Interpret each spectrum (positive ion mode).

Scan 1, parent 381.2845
112.074:1545
225.159:1602 (C12H21N2O2+)
234.109:4207
236.128:1370 (C13H18NO3+)
279.170:3293 (C15H23N2O3+)
291.171:7593
322.211:1004 (C17H28N3O3+)
336.227:10000 (C18H30N3O3+)
337.232:1349
381.284:5259 (precursor)
Assignment: C20H37N4O3+; most likely C20H36N4O3 as [M+H]+. No structure assigned. Estimated probability 0.80. Eluted at 10.5 min.
Candidates for C20H36N4O3 [M+H]+, with the chance of each: CCCCN1C(=O)C(CC(=O)NCCCN(C)C)CC(C(=O)N(C)C)=C1C, p=11%; other, p=89%

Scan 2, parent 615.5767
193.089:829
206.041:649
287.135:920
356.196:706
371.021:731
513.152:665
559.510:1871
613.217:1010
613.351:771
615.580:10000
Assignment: Ion formula probably C38H76N2NaO2+. Another ion of the same compound would help confirm this. Eluted at 11.1 min.

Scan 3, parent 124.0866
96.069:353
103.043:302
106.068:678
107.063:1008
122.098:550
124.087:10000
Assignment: C6H10N3+; most likely C6H9N3 as [M+H]+. No structure assigned. Eluted at 13.0 min.

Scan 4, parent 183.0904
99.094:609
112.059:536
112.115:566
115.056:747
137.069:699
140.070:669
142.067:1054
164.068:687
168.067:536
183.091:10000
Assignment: Composition C12H11N2+; not identified further. A better scan would help confirm this. Eluted at 10.1 min.

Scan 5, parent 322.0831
97.029:389
135.029:608
152.057:10000 (C7H8N2O2+•)
153.040:1594
153.065:1608 (C7H9N2O2+)
154.043:446
193.125:316
208.029:379
231.127:510
259.109:346
Assignment: Ion formula probably C12H17N3NaO4S+. A better scan would help confirm this. Estimated probability 0.83. Eluted at 13.3 min.

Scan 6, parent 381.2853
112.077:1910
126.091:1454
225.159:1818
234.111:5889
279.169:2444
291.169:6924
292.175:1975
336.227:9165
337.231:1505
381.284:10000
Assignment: C20H37N4O3+; most likely C20H36N4O3 as [M+H]+. No structure assigned. Eluted at 11.5 min.

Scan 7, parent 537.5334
281.292:1017 (C18H37N2+)
282.277:10000 (C18H36NO+)
283.280:2109
299.303:1506 (C18H39N2O+)
Assignment: Tentatively N-[2-(hexadecanoylamino)ethyl]hexadecanamide, CCCCCCCCCCCCCCCC(=O)NCCNC(=O)CCCCCCCCCCCCCCC or a related isomer (C34H68N2O2, [M+H]+). Likely class: Fatty Acyls. A better scan would help confirm this. Estimated probability 0.53. Eluted at 10.5 min.
Candidates for C34H68N2O2 [M+H]+, with the chance of each: N-[2-(hexadecanoylamino)ethyl]hexadecanamide, CCCCCCCCCCCCCCCC(=O)NCCNC(=O)CCCCCCCCCCCCCCC, p=53%; other, p=47%

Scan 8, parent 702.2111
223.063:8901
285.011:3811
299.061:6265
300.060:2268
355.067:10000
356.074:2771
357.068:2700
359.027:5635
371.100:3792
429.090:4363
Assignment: Reads as siloxane background ion. Estimated probability 0.95. Eluted at 10.6 min.

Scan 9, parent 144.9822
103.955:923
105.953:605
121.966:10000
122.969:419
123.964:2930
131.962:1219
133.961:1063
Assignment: Reads as inorganic or metal-containing ion. Estimated probability 0.80. Eluted at 13.1 min.

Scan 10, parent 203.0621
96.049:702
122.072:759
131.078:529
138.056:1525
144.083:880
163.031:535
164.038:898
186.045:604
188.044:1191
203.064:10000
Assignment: Ion formula probably C11H11N2S+. A better scan would help confirm this. Eluted at 10.0 min.

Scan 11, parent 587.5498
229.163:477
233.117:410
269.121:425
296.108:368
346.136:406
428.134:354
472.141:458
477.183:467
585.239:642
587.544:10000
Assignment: Ion formula probably C36H72N2NaO2+. Another ion of the same compound would help confirm this. Eluted at 11.1 min.

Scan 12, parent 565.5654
281.296:1142 (C18H37N2+)
282.278:10000 (C18H36NO+)
283.280:1326
299.309:571
309.325:1527 (C20H41N2+)
310.310:6372 (C20H40NO+)
311.314:1731
312.319:776
327.331:1466
328.348:550
Assignment: Likely N-[2-(hexadecanoylamino)ethyl]octadecanamide, CCCCCCCCCCCCCCCCCC(=O)NCCNC(=O)CCCCCCCCCCCCCCC or a close isomer (C36H72N2O2, [M+H]+). Likely class: Fatty Acyls. A better scan would help confirm this. Estimated probability 0.73. Eluted at 10.1 min.
Candidates for C36H72N2O2 [M+H]+, with the chance of each: N-[2-(hexadecanoylamino)ethyl]octadecanamide, CCCCCCCCCCCCCCCCCC(=O)NCCNC(=O)CCCCCCCCCCCCCCC, p=73%; other, p=27%

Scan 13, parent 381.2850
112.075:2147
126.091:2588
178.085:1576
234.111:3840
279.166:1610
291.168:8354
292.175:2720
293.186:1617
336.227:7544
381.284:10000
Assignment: C20H37N4O3+; most likely C20H36N4O3 as [M+H]+. No structure assigned. Eluted at 11.0 min.

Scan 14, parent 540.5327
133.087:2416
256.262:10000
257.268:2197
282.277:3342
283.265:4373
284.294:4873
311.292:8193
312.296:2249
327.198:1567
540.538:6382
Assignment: Tentative formulas, best first: C34H70NO3+ (score 0.62, explains 46%). Top candidate: [M+H]+ of C34H69NO3. Assuming C34H70NO3+: main product ions: 311.292 C20H39O2+, 284.294 C18H38NO+, 282.277 C18H36NO+, 256.262 C16H34NO+. Eluted at 9.9 min.

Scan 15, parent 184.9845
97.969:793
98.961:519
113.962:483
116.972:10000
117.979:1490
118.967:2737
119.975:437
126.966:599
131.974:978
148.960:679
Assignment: Reads as inorganic or metal-containing ion. Estimated probability 0.80. Eluted at 13.1 min.

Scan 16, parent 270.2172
98.059:1145 (C5H8NO+)
126.091:1230 (C7H12NO+)
140.106:3228 (C8H14NO+)
167.120:1929
168.102:5396 (C9H14NO2+)
169.086:1884
207.149:1383 (C12H19N2O+)
224.127:3689
225.159:10000 (C12H21N2O2+)
226.143:4619
Assignment: Ion formula probably C14H28N3O2+. The call may need more than this one scan. Estimated probability 0.70. Eluted at 12.8 min.

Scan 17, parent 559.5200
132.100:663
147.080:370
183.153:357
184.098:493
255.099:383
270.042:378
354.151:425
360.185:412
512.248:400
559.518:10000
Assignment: Ion formula probably C34H68N2NaO2+. Another ion of the same compound would help confirm this. Eluted at 10.3 min.

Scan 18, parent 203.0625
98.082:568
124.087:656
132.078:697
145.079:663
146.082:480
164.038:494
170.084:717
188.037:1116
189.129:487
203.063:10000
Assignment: Composition C11H11N2S+; not identified further. A better scan would help confirm this. Eluted at 10.9 min.

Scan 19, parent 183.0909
110.026:358
115.053:2031 (C9H7+)
140.081:282
142.063:509
151.097:286
164.063:302
168.068:537 (C11H8N2+•)
183.090:10000 (precursor)
Assignment: Tentatively Harman, Cc1nccc2c1[nH]c1ccccc12 (C12H10N2, [M+H]+). A better scan would help confirm this. Estimated probability 0.59. Eluted at 11.5 min.
Candidates for C12H10N2 [M+H]+, with the chance of each: Harman, Cc1nccc2c1[nH]c1ccccc12, p=59%; Marinoquinoline A, Cc1nc2ccccc2c2cc[nH]c12, p=5%; other, p=36%

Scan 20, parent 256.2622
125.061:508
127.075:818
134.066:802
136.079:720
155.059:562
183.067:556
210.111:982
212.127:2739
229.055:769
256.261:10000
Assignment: Composition C16H34NO+; not identified further. A better scan would help confirm this. Eluted at 10.1 min.

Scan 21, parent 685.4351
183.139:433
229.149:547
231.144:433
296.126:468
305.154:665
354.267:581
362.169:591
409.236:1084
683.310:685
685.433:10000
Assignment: Composition C42H63NaO4P+; not identified further. Another ion of the same compound would help confirm this. Eluted at 9.9 min.

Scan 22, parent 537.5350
281.294:1135 (C18H37N2+)
282.278:10000 (C18H36NO+)
283.281:1366
299.303:1444 (C18H39N2O+)
Assignment: Tentatively N-[2-(hexadecanoylamino)ethyl]hexadecanamide, CCCCCCCCCCCCCCCC(=O)NCCNC(=O)CCCCCCCCCCCCCCC or a related isomer (C34H68N2O2, [M+H]+). Likely class: Fatty Acyls. Estimated probability 0.52. Eluted at 11.0 min.
Candidates for C34H68N2O2 [M+H]+, with the chance of each: N-[2-(hexadecanoylamino)ethyl]hexadecanamide, CCCCCCCCCCCCCCCC(=O)NCCNC(=O)CCCCCCCCCCCCCCC, p=40%; other, p=60%

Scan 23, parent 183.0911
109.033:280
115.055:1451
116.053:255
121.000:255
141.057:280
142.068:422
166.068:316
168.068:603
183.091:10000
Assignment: Composition C12H11N2+; not identified further. A better scan would help confirm this. Eluted at 10.9 min.

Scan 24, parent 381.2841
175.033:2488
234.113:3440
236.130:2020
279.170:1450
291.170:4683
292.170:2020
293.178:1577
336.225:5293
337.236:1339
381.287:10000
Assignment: C20H37N4O3+; most likely C20H36N4O3 as [M+H]+. No structure assigned. Eluted at 12.0 min.

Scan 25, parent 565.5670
281.291:1207
282.279:10000 (C18H36NO+)
283.277:1926
284.291:906
299.301:803
309.324:1516 (C20H41N2+)
310.312:6626
311.314:1426
327.337:1387 (C20H43N2O+)
328.339:989
Assignment: Tentatively N-[2-(hexadecanoylamino)ethyl]octadecanamide, CCCCCCCCCCCCCCCCCC(=O)NCCNC(=O)CCCCCCCCCCCCCCC or a related isomer (C36H72N2O2, [M+H]+). A better scan would help confirm this. Estimated probability 0.69. Eluted at 10.7 min.
Candidates for C36H72N2O2 [M+H]+, with the chance of each: N-[2-(hexadecanoylamino)ethyl]octadecanamide, CCCCCCCCCCCCCCCCCC(=O)NCCNC(=O)CCCCCCCCCCCCCCC, p=69%; other, p=31%

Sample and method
Source: Staphylococcus aureus
Instrument: maXis
Preparation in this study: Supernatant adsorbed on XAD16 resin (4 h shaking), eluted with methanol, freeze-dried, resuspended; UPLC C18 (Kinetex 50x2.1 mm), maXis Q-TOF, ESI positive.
Material: culture supernatant XAD16 extract
Strain: JE2
Treatment: monoculture
Medium: BHI liquid medium
Setting: anaerobic culture
Method: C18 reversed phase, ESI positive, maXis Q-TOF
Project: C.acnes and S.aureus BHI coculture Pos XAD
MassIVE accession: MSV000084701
